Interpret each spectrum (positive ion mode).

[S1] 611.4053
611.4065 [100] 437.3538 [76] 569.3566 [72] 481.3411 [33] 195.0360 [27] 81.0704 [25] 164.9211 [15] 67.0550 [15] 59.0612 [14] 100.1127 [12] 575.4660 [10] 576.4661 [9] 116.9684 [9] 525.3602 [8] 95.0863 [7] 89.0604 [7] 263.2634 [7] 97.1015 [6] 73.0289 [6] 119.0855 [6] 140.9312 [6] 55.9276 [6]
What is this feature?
Small ions: 119.0855 C9H11+, 100.1127 C6H14N+, 97.1015 C7H13+, 95.0863 C7H11+, 89.0604 C4H9O2+, 81.0704 C6H9+, 73.0289 C3H5O2+, 67.0550 C5H7+. Observed at 359 s.

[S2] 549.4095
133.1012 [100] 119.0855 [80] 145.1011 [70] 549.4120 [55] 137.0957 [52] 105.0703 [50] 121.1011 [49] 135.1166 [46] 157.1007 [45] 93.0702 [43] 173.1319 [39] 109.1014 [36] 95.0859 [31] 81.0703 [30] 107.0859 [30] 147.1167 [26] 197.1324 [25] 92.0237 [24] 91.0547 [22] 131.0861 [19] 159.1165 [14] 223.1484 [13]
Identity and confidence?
Tentative composition C40H53O+. Observed at 437 s.
Peaks: 549.4120: precursor | 223.1484: C17H19+ | 197.1324: C15H17+ | 159.1165: C12H15+ | 157.1007: C12H13+ | 147.1167: C11H15+ | 145.1011: C11H13+ | 137.0957: C9H13O+ | 135.1166: C10H15+ | 133.1012: C10H13+ | 131.0861: C10H11+ | 121.1011: C9H13+ | 119.0855: C9H11+ | 109.1014: C8H13+ | 107.0859: C8H11+ | 105.0703: C8H9+ | 95.0859: C7H11+ | 93.0702: C7H9+ | 91.0547: C7H7+ | 81.0703: C6H9+

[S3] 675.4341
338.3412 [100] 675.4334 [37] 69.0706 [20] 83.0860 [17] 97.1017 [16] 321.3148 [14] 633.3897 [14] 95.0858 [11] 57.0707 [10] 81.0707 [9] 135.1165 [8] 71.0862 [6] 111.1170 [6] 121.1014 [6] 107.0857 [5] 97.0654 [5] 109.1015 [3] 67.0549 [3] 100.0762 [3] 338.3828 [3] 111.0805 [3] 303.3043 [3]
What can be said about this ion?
Mass differences fit C3H6 to 633.3897. Small ions: 121.1014 C9H13+, 111.1170 C8H15+, 107.0857 C8H11+, 97.1017 C7H13+, 97.0654 C6H9O+, 95.0858 C7H11+, 83.0860 C6H11+, 71.0862 C5H11+, 69.0706 C5H9+. Observed at 512 s.

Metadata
Sample origin: Homo sapiens
Mass spectrometer: Q-Exactive MS
Study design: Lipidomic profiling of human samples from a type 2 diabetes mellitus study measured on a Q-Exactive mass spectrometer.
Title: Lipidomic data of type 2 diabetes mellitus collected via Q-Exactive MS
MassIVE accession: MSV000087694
